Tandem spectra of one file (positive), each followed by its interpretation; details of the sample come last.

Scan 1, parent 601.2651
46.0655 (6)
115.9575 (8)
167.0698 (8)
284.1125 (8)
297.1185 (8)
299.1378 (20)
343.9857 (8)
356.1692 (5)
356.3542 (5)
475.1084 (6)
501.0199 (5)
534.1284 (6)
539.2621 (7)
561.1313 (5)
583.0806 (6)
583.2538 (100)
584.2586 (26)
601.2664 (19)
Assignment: Tentative formulas, best first: C33H37N4O7+, score 0.16. Mass differences fit H2O to 583.2538. By mass alone: 46.0655 C2H8N+. tR 526 s.

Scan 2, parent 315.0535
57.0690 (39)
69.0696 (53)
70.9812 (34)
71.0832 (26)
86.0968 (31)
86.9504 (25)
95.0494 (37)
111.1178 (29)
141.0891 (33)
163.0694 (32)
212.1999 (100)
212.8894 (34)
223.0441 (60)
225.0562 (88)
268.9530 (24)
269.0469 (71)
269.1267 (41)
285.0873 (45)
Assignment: Mass differences fit CH2O2 to 269.0469. By mass alone: 111.1178 C8H15+, 86.0968 C5H12N+, 69.0696 C5H9+, 57.0690 C4H9+. Possible markers: 86.0968 (leucine or isoleucine immonium). tR 529 s.

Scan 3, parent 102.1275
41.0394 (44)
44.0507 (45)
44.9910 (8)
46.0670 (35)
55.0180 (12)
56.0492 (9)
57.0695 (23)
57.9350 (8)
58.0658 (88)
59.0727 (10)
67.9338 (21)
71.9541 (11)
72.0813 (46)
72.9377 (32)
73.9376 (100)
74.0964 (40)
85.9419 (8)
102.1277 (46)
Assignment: C6H16N+; most likely C6H15N as [M+H]+. No structure assigned. tR 510 s.

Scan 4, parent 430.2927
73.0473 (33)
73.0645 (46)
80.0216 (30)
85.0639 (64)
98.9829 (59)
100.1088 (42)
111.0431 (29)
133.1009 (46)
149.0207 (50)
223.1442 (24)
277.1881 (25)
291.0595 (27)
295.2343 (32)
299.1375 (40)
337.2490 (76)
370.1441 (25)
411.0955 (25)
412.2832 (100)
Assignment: Mass differences fit H2O to 412.2832. By mass alone: 133.1009 C10H13+. tR 541 s.

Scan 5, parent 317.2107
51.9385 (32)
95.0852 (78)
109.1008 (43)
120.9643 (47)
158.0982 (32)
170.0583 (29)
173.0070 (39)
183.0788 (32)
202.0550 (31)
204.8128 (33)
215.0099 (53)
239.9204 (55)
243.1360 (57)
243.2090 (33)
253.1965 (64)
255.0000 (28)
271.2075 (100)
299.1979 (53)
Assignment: Mass differences fit H2O to 299.1979, C2H2O3 to 243.2090. By mass alone: 109.1008 C8H13+, 95.0852 C7H11+. tR 515 s.

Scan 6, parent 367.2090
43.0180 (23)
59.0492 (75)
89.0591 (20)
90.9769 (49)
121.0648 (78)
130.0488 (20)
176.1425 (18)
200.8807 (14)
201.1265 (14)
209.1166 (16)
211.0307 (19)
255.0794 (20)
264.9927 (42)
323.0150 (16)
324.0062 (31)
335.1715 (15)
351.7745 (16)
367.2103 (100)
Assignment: By mass alone: 89.0591 C4H9O2+, 59.0492 C3H7O+, 43.0180 C2H3O+. Possible markers: 89.0591 (polyethylene glycol unit). tR 508 s.

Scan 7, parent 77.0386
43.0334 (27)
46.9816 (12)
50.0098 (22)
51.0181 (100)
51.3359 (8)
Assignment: Best ion formula, uncertain: C6H5+. Possibly formed in the source. Some main peaks are unassigned, so the spectrum may be mixed. tR 535 s.

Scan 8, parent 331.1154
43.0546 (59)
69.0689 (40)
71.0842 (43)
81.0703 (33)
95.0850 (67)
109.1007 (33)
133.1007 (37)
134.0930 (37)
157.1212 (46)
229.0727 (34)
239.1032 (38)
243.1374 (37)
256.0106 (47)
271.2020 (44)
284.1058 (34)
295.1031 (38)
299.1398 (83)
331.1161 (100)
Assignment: By mass alone: 133.1007 C10H13+, 109.1007 C8H13+, 95.0850 C7H11+, 81.0703 C6H9+, 69.0689 C5H9+, 43.0546 C3H7+. tR 514 s.

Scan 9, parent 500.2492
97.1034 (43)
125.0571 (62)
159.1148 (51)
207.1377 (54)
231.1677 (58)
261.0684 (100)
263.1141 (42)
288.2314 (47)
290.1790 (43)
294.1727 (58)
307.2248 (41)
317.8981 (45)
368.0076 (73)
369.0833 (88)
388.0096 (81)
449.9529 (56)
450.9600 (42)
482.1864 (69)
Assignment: Best ion formula, uncertain: C24H38NO10+. A better scan would help confirm this. Some main peaks are unassigned, so the spectrum may be mixed. tR 523 s.

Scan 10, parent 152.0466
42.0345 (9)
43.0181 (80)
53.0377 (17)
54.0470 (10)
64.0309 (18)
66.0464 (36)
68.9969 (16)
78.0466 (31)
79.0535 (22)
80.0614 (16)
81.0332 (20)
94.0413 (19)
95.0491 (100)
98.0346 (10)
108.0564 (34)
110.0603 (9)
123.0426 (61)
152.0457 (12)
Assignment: Mass differences fit CO2 to 108.0564, C2H2O3 to 78.0466, C3H2O3 to 66.0464. By mass alone: 43.0181 C2H3O+, 42.0345 C2H4N+. tR 523 s.

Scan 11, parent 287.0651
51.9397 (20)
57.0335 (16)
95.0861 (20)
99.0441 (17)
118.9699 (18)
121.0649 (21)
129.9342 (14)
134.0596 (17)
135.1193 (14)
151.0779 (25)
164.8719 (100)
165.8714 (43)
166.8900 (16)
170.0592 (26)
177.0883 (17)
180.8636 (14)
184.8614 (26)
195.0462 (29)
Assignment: By mass alone: 57.0335 C3H5O+. tR 531 s.

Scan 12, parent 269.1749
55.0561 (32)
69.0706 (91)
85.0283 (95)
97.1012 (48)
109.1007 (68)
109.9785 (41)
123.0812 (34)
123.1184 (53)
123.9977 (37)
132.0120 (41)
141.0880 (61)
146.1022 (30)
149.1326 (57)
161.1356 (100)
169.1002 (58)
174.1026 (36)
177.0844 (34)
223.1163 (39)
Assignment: Best ion formula, uncertain: C15H25O4+. Some main peaks are unassigned, so the spectrum may be mixed. tR 508 s.

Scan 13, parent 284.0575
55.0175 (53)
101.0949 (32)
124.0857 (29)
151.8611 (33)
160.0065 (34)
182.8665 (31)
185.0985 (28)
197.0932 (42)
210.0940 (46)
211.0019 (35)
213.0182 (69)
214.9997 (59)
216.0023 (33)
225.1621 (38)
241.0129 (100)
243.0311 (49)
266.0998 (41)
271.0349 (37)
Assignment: By mass alone: 55.0175 C3H3O+. tR 528 s.

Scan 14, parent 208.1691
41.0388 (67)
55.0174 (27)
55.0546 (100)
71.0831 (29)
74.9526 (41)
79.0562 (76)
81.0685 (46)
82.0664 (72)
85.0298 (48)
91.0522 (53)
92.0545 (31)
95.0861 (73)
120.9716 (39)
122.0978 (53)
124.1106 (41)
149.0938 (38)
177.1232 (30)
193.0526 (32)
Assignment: Best ion formula, uncertain: C13H22NO+. Some main peaks are unassigned, so the spectrum may be mixed. tR 521 s.

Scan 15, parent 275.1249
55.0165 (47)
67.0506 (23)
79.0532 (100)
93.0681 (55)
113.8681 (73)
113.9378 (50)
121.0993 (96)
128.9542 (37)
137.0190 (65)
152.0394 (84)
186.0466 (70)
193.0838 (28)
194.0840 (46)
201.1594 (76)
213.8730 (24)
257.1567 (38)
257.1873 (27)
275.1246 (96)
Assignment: Best ion formula, uncertain: C14H20NaO4+. Some main peaks are unassigned, so the spectrum may be mixed. tR 537 s.

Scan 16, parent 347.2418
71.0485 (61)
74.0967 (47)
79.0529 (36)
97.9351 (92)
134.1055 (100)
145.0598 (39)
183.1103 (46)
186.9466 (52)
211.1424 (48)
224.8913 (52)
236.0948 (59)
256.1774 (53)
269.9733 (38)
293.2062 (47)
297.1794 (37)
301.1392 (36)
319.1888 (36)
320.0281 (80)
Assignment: Mass differences fit C3H9NO2 to 256.1774. By mass alone: 145.0598 C5H9N2O3+, 74.0967 C4H12N+. tR 532 s.

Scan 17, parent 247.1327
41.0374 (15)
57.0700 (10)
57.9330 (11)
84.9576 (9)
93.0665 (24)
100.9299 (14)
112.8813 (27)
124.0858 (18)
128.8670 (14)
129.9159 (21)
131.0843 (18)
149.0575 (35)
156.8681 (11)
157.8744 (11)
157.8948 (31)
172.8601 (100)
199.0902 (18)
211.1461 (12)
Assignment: By mass alone: 57.0700 C4H9+, 41.0374 C3H5+. tR 537 s.

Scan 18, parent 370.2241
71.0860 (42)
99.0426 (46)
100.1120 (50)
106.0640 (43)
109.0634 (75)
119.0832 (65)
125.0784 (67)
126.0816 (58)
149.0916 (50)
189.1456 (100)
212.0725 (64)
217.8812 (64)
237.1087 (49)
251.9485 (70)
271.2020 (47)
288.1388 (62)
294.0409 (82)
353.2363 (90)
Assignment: By mass alone: 149.0916 C5H13N2O3+, 100.1120 C6H14N+, 71.0860 C5H11+. tR 521 s.

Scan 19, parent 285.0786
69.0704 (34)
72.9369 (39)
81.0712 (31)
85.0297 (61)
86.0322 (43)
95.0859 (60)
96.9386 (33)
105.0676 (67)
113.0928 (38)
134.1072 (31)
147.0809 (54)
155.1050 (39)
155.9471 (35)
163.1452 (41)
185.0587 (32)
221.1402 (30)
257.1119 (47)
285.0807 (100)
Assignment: By mass alone: 95.0859 C7H11+, 69.0704 C5H9+. tR 543 s.

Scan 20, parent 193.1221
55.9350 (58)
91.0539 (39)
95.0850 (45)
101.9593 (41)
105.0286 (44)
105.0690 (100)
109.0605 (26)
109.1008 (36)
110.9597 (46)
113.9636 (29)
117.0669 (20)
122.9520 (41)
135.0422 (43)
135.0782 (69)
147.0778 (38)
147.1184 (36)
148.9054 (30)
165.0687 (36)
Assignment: C12H17O2+; most likely C12H16O2 as [M+H]+. No structure assigned. Some main peaks are unassigned, so the spectrum may be mixed. tR 512 s.

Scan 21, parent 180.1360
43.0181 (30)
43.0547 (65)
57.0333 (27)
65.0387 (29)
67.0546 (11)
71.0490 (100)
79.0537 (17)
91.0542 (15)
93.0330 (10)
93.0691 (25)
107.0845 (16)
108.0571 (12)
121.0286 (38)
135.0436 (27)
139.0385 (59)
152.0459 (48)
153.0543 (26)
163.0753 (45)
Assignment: C9H19NNaO+; most likely C9H19NO as [M+Na]+. No structure assigned. This ion alone may not settle the call. tR 522 s.
Peaks: 107.0845 C8H11+; 93.0691 C7H9+; 79.0537 C6H7+; 71.0490 C4H7O+; 67.0546 C5H7+; 65.0387 C5H5+; 57.0333 C3H5O+; 43.0547 C3H7+; 43.0181 C2H3O+

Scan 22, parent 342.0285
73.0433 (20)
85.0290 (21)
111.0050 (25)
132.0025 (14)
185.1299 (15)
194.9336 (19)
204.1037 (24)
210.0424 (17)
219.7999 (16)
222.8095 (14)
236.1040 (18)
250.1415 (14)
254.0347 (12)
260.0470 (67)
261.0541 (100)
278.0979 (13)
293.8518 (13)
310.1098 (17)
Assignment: Best ion formula, uncertain: C15H14Cl2NO4+. tR 512 s.

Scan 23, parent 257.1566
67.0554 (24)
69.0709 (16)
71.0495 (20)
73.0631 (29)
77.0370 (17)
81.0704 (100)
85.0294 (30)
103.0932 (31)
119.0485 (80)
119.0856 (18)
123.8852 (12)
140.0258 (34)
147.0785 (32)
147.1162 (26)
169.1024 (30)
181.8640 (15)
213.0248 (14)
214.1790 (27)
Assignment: Tentative formulas, best first: C14H25O2S+, score 0.20. By mass alone: 85.0294 C4H5O2+, 81.0704 C6H9+, 69.0709 C5H9+, 67.0554 C5H7+. tR 516 s.

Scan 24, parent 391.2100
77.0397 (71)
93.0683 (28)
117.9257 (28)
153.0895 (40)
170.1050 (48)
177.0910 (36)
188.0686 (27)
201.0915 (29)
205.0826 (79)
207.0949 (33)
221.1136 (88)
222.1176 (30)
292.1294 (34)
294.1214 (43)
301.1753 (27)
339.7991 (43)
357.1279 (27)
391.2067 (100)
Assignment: By mass alone: 77.0397 C6H5+. tR 518 s.

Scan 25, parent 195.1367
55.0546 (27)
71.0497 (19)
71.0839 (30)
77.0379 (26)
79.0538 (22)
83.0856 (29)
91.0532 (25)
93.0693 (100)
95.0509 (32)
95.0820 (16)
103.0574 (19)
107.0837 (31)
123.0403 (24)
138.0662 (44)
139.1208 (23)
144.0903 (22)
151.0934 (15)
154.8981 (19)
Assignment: Best ion formula, uncertain: C12H19O2+. tR 513 s.
Peaks: 138.0662 C8H10O2+•; 93.0693 C7H9+; 91.0532 C7H7+; 83.0856 C6H11+; 79.0538 C6H7+; 77.0379 C6H5+; 71.0497 C4H7O+; 55.0546 C4H7+

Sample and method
Sample origin: Homo sapiens
Mass spectrometer: 6545 Q-TOF LC/MS
Dose: 5 uL injection
Method: reversed-phase LC
Dataset: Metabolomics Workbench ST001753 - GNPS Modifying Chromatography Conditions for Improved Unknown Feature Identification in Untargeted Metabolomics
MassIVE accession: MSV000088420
